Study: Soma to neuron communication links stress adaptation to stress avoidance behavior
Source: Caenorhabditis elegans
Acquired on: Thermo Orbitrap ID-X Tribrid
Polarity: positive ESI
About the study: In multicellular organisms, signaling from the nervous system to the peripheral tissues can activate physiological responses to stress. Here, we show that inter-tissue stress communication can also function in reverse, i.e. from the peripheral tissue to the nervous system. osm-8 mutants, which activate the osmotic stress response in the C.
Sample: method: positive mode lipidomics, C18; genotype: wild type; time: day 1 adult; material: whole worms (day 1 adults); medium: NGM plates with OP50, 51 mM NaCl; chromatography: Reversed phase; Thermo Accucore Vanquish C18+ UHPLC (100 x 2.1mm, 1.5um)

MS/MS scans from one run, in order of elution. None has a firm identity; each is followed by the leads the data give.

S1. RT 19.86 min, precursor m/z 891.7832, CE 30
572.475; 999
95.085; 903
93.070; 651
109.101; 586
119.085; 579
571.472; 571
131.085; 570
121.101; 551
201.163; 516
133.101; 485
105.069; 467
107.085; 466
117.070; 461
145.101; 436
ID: Best ion formula, uncertain: C55H104NO7+. What was isolated is the M+1 isotope of that ion. The spectrum may be mixed.

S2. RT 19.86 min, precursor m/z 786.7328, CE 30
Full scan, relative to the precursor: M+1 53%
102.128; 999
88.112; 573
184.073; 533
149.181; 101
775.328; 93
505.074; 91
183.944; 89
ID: Fragments with one fitting formula: 102.128 C6H16N+, 88.112 C5H14N+.

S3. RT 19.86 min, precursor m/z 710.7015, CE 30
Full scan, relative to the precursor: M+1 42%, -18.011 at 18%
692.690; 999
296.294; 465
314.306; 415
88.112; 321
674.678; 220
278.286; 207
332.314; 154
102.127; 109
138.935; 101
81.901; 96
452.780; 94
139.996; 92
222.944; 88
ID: Ion C45H92NO4+, likely [M+H]+ of C45H91NO4; structure open.
Fragment ions: 88.112: C5H14N+; 102.127: C6H16N+; 296.294: C19H38NO+; 332.314: C19H42NO3+; 674.678: C45H88NO2+ (2 H2O lost); 692.690: C45H90NO3+ (H2O lost)

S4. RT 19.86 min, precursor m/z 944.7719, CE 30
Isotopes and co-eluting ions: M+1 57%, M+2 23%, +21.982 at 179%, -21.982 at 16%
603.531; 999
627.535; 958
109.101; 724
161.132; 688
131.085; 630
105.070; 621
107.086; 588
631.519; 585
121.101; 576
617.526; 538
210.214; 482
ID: Best ion formula, uncertain: C61H102NO6+. A better scan would help confirm this.
Fragment ions: 105.070: C8H9+; 107.086: C8H11+; 109.101: C8H13+; 121.101: C9H13+; 131.085: C10H11+; 161.132: C12H17+; 617.526: C43H69O2+; 627.535: C41H71O4+

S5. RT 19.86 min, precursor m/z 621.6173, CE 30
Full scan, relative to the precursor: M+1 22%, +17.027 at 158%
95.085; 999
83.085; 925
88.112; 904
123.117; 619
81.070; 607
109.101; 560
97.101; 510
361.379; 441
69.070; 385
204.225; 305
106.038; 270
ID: Best ion formula, uncertain: C41H81O3+.
Ranked candidates for C41H80O3 [M+H]+: 21-hydroxyhenicosyl icos-13-enoate, CCCCCCC=CCCCCCCCCCCCC(=O)OCCCCCCCCCCCCCCCCCCCCCO: 0.11; 19-hydroxynonadecyl docos-13-enoate, CCCCCCCCC=CCCCCCCCCCCCC(=O)OCCCCCCCCCCCCCCCCCCCO: 0.03; 21-hydroxyhenicosyl icos-11-enoate, CCCCCCCCC=CCCCCCCCCCC(=O)OCCCCCCCCCCCCCCCCCCCCCO: 0.03; 17-hydroxyheptadecyl tetracos-15-enoate, CCCCCCCCC=CCCCCCCCCCCCCCC(=O)OCCCCCCCCCCCCCCCCCO: 0.03; other: 0.80
Fragment ions: 69.070: C5H9+; 81.070: C6H9+; 83.085: C6H11+; 95.085: C7H11+; 97.101: C7H13+; 109.101: C8H13+; 123.117: C9H15+

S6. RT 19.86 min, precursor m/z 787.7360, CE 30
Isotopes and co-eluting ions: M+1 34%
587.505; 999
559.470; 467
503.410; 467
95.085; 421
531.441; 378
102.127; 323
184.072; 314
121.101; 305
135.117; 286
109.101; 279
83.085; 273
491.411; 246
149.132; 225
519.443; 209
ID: Fragments with one fitting formula: 149.132 C11H17+, 135.117 C10H15+, 121.101 C9H13+, 109.101 C8H13+, 102.127 C6H16N+, 95.085 C7H11+, 83.085 C6H11+.

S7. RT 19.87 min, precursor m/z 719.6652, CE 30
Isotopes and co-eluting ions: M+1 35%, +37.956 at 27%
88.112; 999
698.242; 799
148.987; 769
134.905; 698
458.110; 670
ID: Best ion formula, uncertain: C45H87N2O4+. Another ion of the same compound would help confirm this. Much of the strong signal is not assigned to this ion.

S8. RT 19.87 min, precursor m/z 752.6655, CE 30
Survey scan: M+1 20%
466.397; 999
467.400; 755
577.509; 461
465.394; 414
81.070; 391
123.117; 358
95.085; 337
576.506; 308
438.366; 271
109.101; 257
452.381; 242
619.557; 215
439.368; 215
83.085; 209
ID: Fragments with one fitting formula: 123.117 C9H15+, 109.101 C8H13+, 95.085 C7H11+, 83.085 C6H11+, 81.070 C6H9+.

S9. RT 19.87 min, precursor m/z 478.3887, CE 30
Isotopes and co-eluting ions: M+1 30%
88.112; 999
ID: The ion is C29H52NO4+.
Fragment ions: 88.112: C5H14N+

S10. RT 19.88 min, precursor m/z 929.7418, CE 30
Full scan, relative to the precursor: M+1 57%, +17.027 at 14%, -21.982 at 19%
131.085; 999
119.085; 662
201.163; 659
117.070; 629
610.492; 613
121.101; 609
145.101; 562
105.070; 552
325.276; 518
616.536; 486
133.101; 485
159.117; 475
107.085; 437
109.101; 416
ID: Best ion formula, uncertain: C60H98NO6+. What was isolated is the M+1 isotope of that ion.

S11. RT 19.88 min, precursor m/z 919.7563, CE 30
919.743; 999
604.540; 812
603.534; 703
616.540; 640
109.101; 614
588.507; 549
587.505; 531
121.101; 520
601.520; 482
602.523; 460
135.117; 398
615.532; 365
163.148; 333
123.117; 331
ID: Best ion formula, uncertain: C59H100NO6+. What was isolated is the M+1 isotope of that ion. The spectrum may be mixed.

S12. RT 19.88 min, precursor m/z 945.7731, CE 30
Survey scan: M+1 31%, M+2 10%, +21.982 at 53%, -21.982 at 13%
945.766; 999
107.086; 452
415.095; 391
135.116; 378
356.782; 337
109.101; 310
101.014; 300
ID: Best ion formula, uncertain: C61H102NO6+.

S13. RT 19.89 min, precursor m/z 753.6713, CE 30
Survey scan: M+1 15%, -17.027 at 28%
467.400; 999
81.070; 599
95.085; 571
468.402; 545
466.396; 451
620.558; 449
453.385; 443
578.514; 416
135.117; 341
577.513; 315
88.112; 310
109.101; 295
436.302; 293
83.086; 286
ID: The ion is C45H89N2O6+. Another ion of the same compound would help confirm this.
Fragment ions: 81.070: C6H9+; 83.086: C6H11+; 88.112: C5H14N+; 95.085: C7H11+; 109.101: C8H13+; 135.117: C10H15+; 577.513: C32H69N2O6+ (C13H20 lost); 578.514: C36H68NO4+ (C9H21NO2 lost); 620.558: C39H74NO4+ (C6H15NO2 lost)

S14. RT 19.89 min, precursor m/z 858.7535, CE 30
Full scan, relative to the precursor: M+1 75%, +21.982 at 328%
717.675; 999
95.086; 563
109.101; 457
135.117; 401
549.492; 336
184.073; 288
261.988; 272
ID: Best ion formula, uncertain: C54H100NO6+.
Fragment ions: 95.086: C7H11+; 109.101: C8H13+; 135.117: C10H15+; 184.073: C9H12O4+•; 717.675: C47H89O4+ (C7H11NO2 lost)

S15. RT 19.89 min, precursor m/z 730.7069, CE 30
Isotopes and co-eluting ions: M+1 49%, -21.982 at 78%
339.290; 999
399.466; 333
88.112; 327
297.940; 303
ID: Best ion formula, uncertain: C48H92NO3+.

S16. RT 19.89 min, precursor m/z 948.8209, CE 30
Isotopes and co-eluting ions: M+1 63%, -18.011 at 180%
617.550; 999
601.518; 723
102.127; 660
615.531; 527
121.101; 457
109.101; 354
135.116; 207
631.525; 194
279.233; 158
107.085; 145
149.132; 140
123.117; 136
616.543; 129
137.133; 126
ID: Fragments with one fitting formula: 149.132 C11H17+, 135.116 C10H15+, 123.117 C9H15+, 121.101 C9H13+, 109.101 C8H13+, 107.085 C8H11+, 102.127 C6H16N+.

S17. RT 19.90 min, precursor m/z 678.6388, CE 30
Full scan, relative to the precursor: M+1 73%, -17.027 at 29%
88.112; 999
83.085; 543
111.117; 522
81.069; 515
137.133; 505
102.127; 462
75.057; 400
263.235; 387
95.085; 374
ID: Best ion formula, uncertain: C43H84NO4+. A better scan would help confirm this.
Fragment ions: 81.069: C6H9+; 83.085: C6H11+; 95.085: C7H11+; 111.117: C8H15+; 137.133: C10H17+

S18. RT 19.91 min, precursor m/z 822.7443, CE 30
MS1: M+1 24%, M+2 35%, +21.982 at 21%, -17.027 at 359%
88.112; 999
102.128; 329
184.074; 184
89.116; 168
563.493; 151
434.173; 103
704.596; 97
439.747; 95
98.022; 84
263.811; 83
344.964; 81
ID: Best ion formula, uncertain: C51H98NO6+. What was isolated is the M+2 isotope of that ion.

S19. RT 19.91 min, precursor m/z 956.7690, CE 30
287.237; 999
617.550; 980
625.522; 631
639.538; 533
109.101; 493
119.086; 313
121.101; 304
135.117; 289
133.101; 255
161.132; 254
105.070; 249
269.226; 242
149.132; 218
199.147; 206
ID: Best ion formula, uncertain: C62H102NO6+. The spectrum may be mixed.
Fragment ions: 105.070: C8H9+; 109.101: C8H13+; 119.086: C9H11+; 121.101: C9H13+; 133.101: C10H13+; 135.117: C10H15+; 149.132: C11H17+; 161.132: C12H17+; 199.147: C15H19+; 269.226: C20H29+; 287.237: C20H31O+; 617.550: C40H73O4+; 639.538: C45H69NO+•

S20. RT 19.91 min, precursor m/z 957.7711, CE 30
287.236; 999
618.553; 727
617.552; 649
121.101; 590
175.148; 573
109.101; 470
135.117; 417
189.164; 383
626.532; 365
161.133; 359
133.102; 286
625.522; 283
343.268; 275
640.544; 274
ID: Best ion formula, uncertain: C62H102NO6+. What was isolated is the M+1 isotope of that ion. The spectrum may be mixed.

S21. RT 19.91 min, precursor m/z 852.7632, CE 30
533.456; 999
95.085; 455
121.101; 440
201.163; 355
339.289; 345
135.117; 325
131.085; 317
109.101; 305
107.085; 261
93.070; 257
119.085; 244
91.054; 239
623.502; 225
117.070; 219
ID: Fragments with one fitting formula: 135.117 C10H15+, 131.085 C10H11+, 121.101 C9H13+, 119.085 C9H11+, 117.070 C9H9+, 109.101 C8H13+, 107.085 C8H11+, 95.085 C7H11+, 93.070 C7H9+, 91.054 C7H7+. The spectrum may be mixed.

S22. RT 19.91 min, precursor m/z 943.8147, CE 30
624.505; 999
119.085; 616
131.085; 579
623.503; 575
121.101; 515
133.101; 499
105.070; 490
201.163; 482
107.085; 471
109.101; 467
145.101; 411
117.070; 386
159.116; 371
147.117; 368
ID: The ion is C59H108NO7+. Likely class: Glycerolipids. What was isolated is the M+1 isotope of that ion. The spectrum may be mixed.

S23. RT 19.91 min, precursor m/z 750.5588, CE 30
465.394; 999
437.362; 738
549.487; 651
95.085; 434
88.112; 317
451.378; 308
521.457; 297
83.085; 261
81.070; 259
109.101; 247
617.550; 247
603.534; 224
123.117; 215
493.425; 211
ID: Fragments with one fitting formula: 123.117 C9H15+, 109.101 C8H13+, 95.085 C7H11+, 88.112 C5H14N+, 83.085 C6H11+, 81.070 C6H9+. The spectrum may be mixed.

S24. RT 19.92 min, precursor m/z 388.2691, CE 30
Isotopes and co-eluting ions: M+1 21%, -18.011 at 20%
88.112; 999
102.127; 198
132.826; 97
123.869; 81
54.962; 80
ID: Best ion formula, uncertain: C20H38NO6+.
Ranked candidates for C20H34O6 [M+NH4]+: TXB2, CCCCCC(O)C=CC1OC(O)CC(O)C1CC=CCCCC(=O)O: 0.14; other: 0.86
Fragment ions: 88.112: C5H14N+; 102.127: C6H16N+

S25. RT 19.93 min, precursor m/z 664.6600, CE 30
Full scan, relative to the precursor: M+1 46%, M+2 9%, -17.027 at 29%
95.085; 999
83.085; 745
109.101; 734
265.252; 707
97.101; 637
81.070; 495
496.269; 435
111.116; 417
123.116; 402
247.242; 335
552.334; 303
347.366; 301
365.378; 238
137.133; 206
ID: Best ion formula, uncertain: C43H86NO3+.
Fragment ions: 81.070: C6H9+; 83.085: C6H11+; 95.085: C7H11+; 97.101: C7H13+; 109.101: C8H13+; 111.116: C8H15+; 123.116: C9H15+; 137.133: C10H17+; 247.242: C18H31+; 265.252: C18H33O+; 347.366: C25H47+

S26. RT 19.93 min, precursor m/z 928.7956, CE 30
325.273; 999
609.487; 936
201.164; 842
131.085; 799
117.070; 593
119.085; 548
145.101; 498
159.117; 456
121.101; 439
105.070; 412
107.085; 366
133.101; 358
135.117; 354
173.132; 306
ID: Fragments with one fitting formula: 173.132 C13H17+, 159.117 C12H15+, 145.101 C11H13+, 135.117 C10H15+, 133.101 C10H13+, 131.085 C10H11+, 121.101 C9H13+, 119.085 C9H11+, 117.070 C9H9+, 107.085 C8H11+, 105.070 C8H9+. The spectrum may be mixed.

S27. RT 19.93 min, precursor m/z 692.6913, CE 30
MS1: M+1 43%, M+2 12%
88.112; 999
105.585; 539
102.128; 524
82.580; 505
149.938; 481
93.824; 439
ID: Best ion formula, uncertain: C45H90NO3+. Much of the strong signal is not assigned to this ion.

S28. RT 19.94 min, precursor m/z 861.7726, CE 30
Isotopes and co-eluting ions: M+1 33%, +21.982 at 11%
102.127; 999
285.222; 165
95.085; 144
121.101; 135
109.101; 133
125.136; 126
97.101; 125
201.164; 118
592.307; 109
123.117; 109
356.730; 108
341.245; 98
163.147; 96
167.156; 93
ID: Best ion formula, uncertain: C54H102NO6+. What was isolated is the M+1 isotope of that ion.

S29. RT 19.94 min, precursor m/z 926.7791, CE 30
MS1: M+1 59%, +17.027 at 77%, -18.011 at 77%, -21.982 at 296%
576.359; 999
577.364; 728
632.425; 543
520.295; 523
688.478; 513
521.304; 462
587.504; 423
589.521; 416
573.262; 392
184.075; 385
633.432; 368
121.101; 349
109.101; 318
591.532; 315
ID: Fragments with one fitting formula: 109.101 C8H13+.
